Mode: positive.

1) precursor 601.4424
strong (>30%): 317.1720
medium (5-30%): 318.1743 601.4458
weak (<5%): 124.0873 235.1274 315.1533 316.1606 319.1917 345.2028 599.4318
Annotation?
Tentative composition C37H61O6+. This scan alone may not settle the call. Elutes at 10.8 min.

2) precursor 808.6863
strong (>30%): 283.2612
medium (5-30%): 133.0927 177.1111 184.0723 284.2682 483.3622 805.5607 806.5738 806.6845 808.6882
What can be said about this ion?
Tentatively CCCCCCCCCCCCCCCC(=O)OCCOCCOCCOCCOCCOCCOCCOCCOCCCCCCCCCCCCC or a related isomer (C45H90O10, [M+NH4]+). This scan alone may not settle the call. Estimated probability 0.70. Elutes at 10.4 min.
Structure candidates for C45H90O10 [M+NH4]+, most likely first: CCCCCCCCCCCCCCCC(=O)OCCOCCOCCOCCOCCOCCOCCOCCOCCCCCCCCCCCCC: 0.70; none of these: 0.30
Fragment ions: 808.6882 C45H94NO10+ (precursor); 283.2612 C18H35O2+

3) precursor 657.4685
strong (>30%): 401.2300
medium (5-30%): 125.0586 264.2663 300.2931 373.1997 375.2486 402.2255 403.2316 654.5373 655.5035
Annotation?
Tentative composition C40H65O7+. This scan alone may not settle the call. Elutes at 10.7 min.

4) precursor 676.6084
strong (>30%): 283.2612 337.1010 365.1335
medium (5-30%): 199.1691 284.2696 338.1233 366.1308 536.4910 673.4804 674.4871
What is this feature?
Tentatively CCCCCCCCCCCCCCCC(=O)OCCOCCOCCOCCOCCOCCCCCCCCCCCCC or a related isomer (C39H78O7, [M+NH4]+). Estimated probability 0.67. Elutes at 10.6 min.
Structure candidates for C39H78O7 [M+NH4]+, most likely first: CCCCCCCCCCCCCCCC(=O)OCCOCCOCCOCCOCCOCCCCCCCCCCCCC: 0.67; none of these: 0.33
Fragment ions: 283.2612 C18H35O2+; 199.1691 C12H23O2+

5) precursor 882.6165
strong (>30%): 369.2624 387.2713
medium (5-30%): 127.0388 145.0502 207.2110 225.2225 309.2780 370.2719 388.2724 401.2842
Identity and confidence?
By mass alone: 127.0388 C6H7O3+. No formula scored well. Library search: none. Elutes at 10.5 min.

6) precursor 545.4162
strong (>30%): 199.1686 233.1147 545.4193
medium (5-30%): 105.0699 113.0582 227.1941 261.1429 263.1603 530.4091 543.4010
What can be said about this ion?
Ion C32H58NaO5+, likely [M+Na]+ of C32H58O5; structure open. This scan alone may not settle the call. Estimated probability 0.77. Elutes at 11.0 min.
Fragment ions: 545.4193 C32H58NaO5+ (precursor); 263.1603 C14H24NaO3+; 233.1147 C12H18NaO3+; 199.1686 C12H23O2+; 105.0699 C8H9+

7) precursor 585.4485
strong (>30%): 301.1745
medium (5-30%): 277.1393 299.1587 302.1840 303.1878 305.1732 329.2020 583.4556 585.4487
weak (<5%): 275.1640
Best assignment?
Tentative composition C37H61O5+. This scan alone may not settle the call. Much of the strong signal is not assigned to this ion. Elutes at 11.1 min.

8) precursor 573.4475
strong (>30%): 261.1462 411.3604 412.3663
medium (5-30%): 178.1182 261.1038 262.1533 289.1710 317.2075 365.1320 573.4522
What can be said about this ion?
Composition C36H61O5+; not identified further. This scan alone may not settle the call. Elutes at 11.2 min.

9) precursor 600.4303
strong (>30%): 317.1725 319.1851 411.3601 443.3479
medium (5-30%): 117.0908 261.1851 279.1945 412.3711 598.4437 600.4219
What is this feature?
By mass alone: 117.0908 C6H13O2+. No formula scored well. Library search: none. Elutes at 11.0 min.

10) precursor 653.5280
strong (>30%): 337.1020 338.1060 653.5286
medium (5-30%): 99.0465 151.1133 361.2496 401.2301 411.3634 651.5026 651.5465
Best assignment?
No formula scored well. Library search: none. Elutes at 10.7 min.

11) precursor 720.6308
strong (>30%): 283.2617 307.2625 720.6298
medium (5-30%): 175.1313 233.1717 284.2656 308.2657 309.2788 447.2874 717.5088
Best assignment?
Tentatively CCCCCCCCCCCCCCCC(=O)OCCOCCOCCOCCOCCOCCOCCCCCCCCCCCCC or a related isomer (C41H82O8, [M+NH4]+). This scan alone may not settle the call. Estimated probability 0.59. Elutes at 11.0 min.
Structure candidates for C41H82O8 [M+NH4]+, most likely first: CCCCCCCCCCCCCCCC(=O)OCCOCCOCCOCCOCCOCCOCCCCCCCCCCCCC: 0.59; none of these: 0.41
Fragment ions: 720.6298 C41H86NO8+ (precursor); 309.2788 C20H37O2+; 307.2625 C20H35O2+; 283.2617 C18H35O2+

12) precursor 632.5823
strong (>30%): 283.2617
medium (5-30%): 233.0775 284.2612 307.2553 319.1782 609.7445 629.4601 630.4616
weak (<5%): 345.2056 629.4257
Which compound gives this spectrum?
Ion C37H78NO6+, likely [M+NH4]+ of C37H74O6; structure open. This scan alone may not settle the call. Estimated probability 0.88. Elutes at 11.1 min.
Structure candidates for C37H74O6 [M+NH4]+, most likely first: CCCCCCCCCCCCCCCC(=O)OCCOCCOCCOCCOCCCCCCCCCCCCC: 0.40; none of these: 0.60
Fragment ions: 283.2617 C18H35O2+

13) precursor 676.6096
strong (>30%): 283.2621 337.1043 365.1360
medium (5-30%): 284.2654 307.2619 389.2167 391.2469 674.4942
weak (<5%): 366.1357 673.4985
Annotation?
Tentatively CCCCCCCCCCCCCCCC(=O)OCCOCCOCCOCCOCCOCCCCCCCCCCCCC or a related isomer (C39H78O7, [M+NH4]+). Estimated probability 0.70. Elutes at 11.1 min.
Structure candidates for C39H78O7 [M+NH4]+, most likely first: CCCCCCCCCCCCCCCC(=O)OCCOCCOCCOCCOCCOCCCCCCCCCCCCC: 0.70; none of these: 0.30
Fragment ions: 307.2619 C20H35O2+; 283.2621 C18H35O2+

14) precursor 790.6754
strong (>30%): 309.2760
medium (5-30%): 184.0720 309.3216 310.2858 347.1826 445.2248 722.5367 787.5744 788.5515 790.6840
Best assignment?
Tentative composition C45H92NO9+. This scan alone may not settle the call. Elutes at 10.8 min.

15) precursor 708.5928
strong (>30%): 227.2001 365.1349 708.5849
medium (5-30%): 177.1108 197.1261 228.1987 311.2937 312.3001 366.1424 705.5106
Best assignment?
No formula scored well. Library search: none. Elutes at 11.2 min.

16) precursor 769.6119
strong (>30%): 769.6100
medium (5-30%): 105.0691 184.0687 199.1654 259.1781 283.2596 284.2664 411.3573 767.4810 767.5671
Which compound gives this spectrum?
Tentative composition C40H85N2O11+. Another ion of the same compound would help confirm this. Elutes at 10.4 min.

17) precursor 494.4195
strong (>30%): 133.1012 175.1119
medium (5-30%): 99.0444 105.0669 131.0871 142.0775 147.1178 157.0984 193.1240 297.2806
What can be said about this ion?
Tentative composition C30H56NO4+. Another ion of the same compound would help confirm this. Estimated probability 0.82. Elutes at 10.8 min.
Fragment ions: 175.1119 C12H15O+; 142.0775 C11H10+•; 133.1012 C10H13+; 99.0444 C5H7O2+

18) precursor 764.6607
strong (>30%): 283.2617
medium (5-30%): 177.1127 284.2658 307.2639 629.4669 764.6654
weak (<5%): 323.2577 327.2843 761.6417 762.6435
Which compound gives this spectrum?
Tentative composition C43H90NO9+. Estimated probability 0.66. Elutes at 11.2 min.
Structure candidates for C43H86O9 [M+NH4]+, most likely first: CCCCCCCCCCCCCCCC(=O)OCCOCCOCCOCCOCCOCCOCCOCCCCCCCCCCCCC: 0.48; none of these: 0.52
Fragment ions: 764.6654 C43H90NO9+ (precursor); 323.2577 C20H35O3+; 283.2617 C18H35O2+

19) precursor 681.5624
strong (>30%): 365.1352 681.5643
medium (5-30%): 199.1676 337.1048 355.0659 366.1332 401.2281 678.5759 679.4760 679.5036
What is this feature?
No formula scored well. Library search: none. Elutes at 10.6 min.

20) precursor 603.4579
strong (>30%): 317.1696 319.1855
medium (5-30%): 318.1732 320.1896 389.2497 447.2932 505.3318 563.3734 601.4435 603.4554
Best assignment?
Tentative composition C35H64NaO6+. Estimated probability 0.60. Elutes at 11.0 min.
Structure candidates for C35H64O6 [M+Na]+, most likely first: Giganin, CCCCCCCCCCCCCCC(O)C(O)CCC=CCCC(O)CCCCCC(O)CC1=CC(C)OC1=O: 0.10; Murisolin, CCCCCCCCCCCCC(O)C1CCC(C(O)CCCCCCCCCCC(O)CC2=CC(C)OC2=O)O1: 0.05; CCCCCCCCCCCCCCC(O)C1CC(O)C(CCCCCCCCCC(O)CC2=CC(C)OC2=O)O1: 0.04; Corossoline, CCCCCCCCCCCCC(O)C1CCC(C(O)CCCCC(O)CCCCCCCC2=CC(C)OC2=O)O1: 0.04; Longifolicin, CCCCCCCCCCCCCCC(O)C1CCC(C(O)CCC(O)CCCCCCCC2=CC(C)OC2=O)O1: 0.03; none of these: 0.74
Fragment ions: 603.4554 C35H64NaO6+ (precursor); 319.1855 C17H28NaO4+

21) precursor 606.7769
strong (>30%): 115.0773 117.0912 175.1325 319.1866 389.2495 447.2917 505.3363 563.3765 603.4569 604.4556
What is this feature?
By mass alone: 117.0912 C6H13O2+. No formula scored well. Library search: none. Elutes at 10.9 min.

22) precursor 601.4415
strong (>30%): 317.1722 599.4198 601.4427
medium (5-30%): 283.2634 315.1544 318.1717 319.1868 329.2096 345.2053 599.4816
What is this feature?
Tentative composition C37H61O6+. This scan alone may not settle the call. Estimated probability 0.80. Elutes at 10.7 min.
Fragment ions: 601.4427 C37H61O6+ (precursor); 345.2053 C21H29O4+; 329.2096 C21H29O3+; 317.1722 C19H25O4+; 283.2634 C18H35O2+

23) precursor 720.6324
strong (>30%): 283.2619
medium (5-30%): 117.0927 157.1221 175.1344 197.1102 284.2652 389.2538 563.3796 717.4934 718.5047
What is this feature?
By mass alone: 157.1221 C9H17O2+. Tentative formulas, best first: C41H86NO8+, score 0.26. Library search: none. Elutes at 10.5 min.

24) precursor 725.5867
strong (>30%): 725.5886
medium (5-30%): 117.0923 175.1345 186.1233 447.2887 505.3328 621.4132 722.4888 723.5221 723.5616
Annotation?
Tentative composition C41H82NaO8+. Another ion of the same compound would help confirm this. Elutes at 10.7 min.

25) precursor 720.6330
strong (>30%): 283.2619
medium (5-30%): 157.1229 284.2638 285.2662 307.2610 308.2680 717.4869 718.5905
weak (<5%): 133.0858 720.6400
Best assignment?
Tentatively CCCCCCCCCCCCCCCC(=O)OCCOCCOCCOCCOCCOCCOCCCCCCCCCCCCC or a related isomer (C41H82O8, [M+NH4]+). Estimated probability 0.61. Elutes at 11.1 min.
Structure candidates for C41H82O8 [M+NH4]+, most likely first: CCCCCCCCCCCCCCCC(=O)OCCOCCOCCOCCOCCOCCOCCCCCCCCCCCCC: 0.61; none of these: 0.39
Fragment ions: 720.6400 C41H86NO8+ (precursor); 307.2610 C20H35O2+; 283.2619 C18H35O2+

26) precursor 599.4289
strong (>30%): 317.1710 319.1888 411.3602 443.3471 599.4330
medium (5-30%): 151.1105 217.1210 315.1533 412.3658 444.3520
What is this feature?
Tentative composition C37H59O6+. This scan alone may not settle the call. Elutes at 11.1 min.

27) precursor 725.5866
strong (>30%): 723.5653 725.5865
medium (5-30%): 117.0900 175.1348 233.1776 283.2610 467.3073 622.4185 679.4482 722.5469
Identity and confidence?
Tentative composition C41H82NaO8+. Another ion of the same compound would help confirm this. Elutes at 10.8 min.

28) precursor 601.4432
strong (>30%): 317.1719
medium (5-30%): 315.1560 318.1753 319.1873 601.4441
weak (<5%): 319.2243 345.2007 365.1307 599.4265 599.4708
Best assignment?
Tentative composition C37H61O6+. This scan alone may not settle the call. Elutes at 10.8 min.

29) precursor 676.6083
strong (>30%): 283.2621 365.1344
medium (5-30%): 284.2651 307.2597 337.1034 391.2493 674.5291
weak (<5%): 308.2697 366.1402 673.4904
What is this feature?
[M+NH4]+ of C39H78O7; probably CCCCCCCCCCCCCCCC(=O)OCCOCCOCCOCCOCCOCCCCCCCCCCCCC or a near isomer. Elutes at 11.1 min.

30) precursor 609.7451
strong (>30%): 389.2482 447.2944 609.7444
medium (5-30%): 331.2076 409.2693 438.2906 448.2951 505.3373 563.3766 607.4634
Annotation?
No formula scored well. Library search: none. Elutes at 11.0 min.

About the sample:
Organism or sample type: Homo sapiens
Instrument: maXis
Study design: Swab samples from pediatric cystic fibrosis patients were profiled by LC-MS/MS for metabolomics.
Clinical group: pediatric cystic fibrosis
Method: maXis LC-MS/MS
Project: Pediatric CF samples
